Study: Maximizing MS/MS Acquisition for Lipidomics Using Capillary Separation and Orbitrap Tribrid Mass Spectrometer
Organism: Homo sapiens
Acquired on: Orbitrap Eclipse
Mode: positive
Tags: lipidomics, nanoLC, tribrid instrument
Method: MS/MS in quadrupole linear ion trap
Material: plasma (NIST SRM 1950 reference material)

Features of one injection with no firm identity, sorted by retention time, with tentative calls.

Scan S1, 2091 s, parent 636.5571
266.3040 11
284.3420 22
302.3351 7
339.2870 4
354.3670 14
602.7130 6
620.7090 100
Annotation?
Best ion formula, uncertain: C39H74NO5+. A better scan would help confirm this. Much of the strong signal is not assigned to this ion.

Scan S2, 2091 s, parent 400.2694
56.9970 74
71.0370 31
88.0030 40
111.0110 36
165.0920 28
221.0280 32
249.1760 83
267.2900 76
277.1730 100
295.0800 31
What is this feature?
Best ion formula, uncertain: C21H38NO6+. Much of the strong signal is not assigned to this ion.

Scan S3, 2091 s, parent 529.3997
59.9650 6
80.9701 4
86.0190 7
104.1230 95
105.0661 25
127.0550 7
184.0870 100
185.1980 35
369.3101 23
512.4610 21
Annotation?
Best ion formula, uncertain: C32H53N2O4+. Much of the strong signal is not assigned to this ion.

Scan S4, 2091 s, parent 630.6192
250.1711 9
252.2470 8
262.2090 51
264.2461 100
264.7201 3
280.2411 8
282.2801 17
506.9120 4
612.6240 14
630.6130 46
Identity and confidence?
Best ion formula, uncertain: C42H80NO2+. This ion alone may not settle the call.

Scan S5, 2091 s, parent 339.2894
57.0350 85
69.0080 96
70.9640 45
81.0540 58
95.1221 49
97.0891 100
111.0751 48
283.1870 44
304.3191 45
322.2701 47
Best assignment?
Best ion formula, uncertain: C21H39O3+. May be an in-source fragment. Much of the strong signal is not assigned to this ion.

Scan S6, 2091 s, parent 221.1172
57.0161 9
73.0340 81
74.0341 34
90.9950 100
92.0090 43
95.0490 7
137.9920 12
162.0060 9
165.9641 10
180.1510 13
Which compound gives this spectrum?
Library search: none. Formula: undetermined.

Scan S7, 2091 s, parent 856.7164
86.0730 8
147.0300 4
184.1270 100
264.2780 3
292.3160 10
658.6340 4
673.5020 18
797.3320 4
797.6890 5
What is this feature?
Best ion formula, uncertain: C50H99NO7P+. A better scan would help confirm this. Much of the strong signal is not assigned to this ion.

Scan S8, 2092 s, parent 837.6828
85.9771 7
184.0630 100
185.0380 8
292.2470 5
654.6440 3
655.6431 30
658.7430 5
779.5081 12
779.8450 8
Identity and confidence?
Ion formula C47H95N2NaO6P+; adduct and structure open. This ion alone may not settle the call.

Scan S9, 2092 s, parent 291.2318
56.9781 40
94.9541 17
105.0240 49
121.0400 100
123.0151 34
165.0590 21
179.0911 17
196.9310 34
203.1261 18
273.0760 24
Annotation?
Best ion formula, uncertain: C19H31O2+. Much of the strong signal is not assigned to this ion.

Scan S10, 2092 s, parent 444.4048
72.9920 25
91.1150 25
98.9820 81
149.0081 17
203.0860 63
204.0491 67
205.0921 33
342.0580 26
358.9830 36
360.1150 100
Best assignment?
Best ion formula, uncertain: C26H54NO4+. Much of the strong signal is not assigned to this ion.

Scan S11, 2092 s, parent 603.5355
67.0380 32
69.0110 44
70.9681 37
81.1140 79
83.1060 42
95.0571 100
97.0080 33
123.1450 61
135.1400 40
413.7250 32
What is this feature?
Best ion formula, uncertain: C39H71O4+.

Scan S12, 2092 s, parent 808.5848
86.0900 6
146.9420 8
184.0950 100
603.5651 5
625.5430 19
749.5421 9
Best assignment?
Best ion formula, uncertain: C46H83NO8P+.

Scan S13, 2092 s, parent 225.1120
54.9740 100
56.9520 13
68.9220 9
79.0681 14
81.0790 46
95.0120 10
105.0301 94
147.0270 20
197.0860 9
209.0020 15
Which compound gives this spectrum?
Ion formula C12H17O4+; adduct and structure open. A better scan would help confirm this.

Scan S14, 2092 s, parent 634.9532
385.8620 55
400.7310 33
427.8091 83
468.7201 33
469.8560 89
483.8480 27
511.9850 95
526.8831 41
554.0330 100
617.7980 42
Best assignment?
Likely inorganic or metal-containing ion.

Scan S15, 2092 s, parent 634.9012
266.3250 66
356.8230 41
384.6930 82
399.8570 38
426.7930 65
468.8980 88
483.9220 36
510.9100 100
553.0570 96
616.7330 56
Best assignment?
Likely inorganic or metal-containing ion.

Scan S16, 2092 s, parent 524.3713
86.0480 5
94.9771 6
105.1070 17
109.0671 7
184.0280 100 C8H9O3P+•
185.0770 23
284.9960 5
342.3550 9
360.0161 9
507.3540 29
Which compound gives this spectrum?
Best ion formula, uncertain: C26H55NO7P+.

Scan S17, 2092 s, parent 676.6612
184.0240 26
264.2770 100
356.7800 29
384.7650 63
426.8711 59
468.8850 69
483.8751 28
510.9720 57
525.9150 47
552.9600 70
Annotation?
Likely inorganic or metal-containing ion.

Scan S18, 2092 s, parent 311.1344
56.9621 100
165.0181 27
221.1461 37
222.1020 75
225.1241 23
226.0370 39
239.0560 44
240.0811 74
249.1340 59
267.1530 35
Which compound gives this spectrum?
Likely siloxane background ion. A better scan would help confirm this.

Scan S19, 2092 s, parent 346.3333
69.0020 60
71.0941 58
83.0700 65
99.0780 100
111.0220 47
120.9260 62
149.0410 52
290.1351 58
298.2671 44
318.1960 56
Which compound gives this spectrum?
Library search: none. Formula: undetermined.

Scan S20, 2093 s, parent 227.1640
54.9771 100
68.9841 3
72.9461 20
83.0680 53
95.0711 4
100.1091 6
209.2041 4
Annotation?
Best ion formula, uncertain: C13H23O3+. This spectrum alone may not be enough to confirm it. Much of the strong signal is not assigned to this ion.

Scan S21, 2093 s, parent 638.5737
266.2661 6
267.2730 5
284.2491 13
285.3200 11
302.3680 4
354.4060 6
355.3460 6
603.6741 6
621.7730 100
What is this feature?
Best ion formula, uncertain: C39H76NO5+. A better scan would help confirm this. Much of the strong signal is not assigned to this ion.

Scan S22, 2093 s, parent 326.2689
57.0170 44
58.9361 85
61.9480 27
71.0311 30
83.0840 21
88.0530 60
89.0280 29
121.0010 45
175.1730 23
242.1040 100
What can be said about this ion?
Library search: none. Formula: undetermined.

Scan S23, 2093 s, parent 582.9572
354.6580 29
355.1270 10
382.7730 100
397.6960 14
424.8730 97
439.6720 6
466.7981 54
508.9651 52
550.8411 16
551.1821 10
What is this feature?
Likely inorganic or metal-containing ion.

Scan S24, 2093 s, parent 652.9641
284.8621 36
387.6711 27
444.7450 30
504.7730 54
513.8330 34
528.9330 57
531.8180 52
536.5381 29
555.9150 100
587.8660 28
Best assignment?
Likely inorganic or metal-containing ion.

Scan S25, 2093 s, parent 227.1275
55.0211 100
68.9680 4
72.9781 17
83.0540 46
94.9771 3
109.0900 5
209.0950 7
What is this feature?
Ion formula C12H19O4+; adduct and structure open. A better scan would help confirm this. Much of the strong signal is not assigned to this ion.

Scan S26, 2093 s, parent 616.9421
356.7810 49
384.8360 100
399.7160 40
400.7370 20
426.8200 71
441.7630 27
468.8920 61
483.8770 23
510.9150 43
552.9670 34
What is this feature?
Likely inorganic or metal-containing ion.

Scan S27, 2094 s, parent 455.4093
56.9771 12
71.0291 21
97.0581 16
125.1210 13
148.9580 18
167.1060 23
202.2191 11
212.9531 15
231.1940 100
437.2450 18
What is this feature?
Best ion formula, uncertain: C28H55O4+.

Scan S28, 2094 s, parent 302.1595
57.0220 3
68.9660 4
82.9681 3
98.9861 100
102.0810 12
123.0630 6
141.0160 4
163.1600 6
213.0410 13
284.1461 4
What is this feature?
Ion formula C14H24NO6+; adduct and structure open. A better scan would help confirm this. Much of the strong signal is not assigned to this ion.

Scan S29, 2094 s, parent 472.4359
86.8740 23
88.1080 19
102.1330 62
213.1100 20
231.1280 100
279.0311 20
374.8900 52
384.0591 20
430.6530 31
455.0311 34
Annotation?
Best ion formula, uncertain: C28H58NO4+. This ion alone may not settle the call. Much of the strong signal is not assigned to this ion.

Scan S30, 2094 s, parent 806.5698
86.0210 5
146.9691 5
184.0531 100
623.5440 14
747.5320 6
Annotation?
Best ion formula, uncertain: C46H81NO8P+. A better scan would help confirm this.

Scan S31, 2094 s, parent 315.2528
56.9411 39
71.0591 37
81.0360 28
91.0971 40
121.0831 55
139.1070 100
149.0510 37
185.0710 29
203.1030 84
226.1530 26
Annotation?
Ion formula C18H35O4+; adduct and structure open. A better scan would help confirm this. Much of the strong signal is not assigned to this ion.

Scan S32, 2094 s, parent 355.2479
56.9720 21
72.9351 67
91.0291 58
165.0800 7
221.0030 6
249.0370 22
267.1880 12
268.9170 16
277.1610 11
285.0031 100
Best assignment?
Likely siloxane background ion. A better scan would help confirm this.

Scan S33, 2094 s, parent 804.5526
146.9601 22
184.0880 25
299.0180 9
355.0570 15
427.2791 30
551.4170 10 C31H61NaO4P+
599.5110 13 C34H73NaO4P+
607.3981 14 C34H58NO6P+•
621.5320 100 C37H75NaO3P+
745.5500 39 C43H79NaO6P+ (loss of CHNO2)
Which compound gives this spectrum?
C44H80NNaO8P+; most likely C44H80NO8P as [M+Na]+. No structure assigned. A better scan would help confirm this.

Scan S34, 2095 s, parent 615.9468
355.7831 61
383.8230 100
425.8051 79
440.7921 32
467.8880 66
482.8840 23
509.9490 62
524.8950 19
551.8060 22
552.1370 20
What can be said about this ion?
Likely inorganic or metal-containing ion.
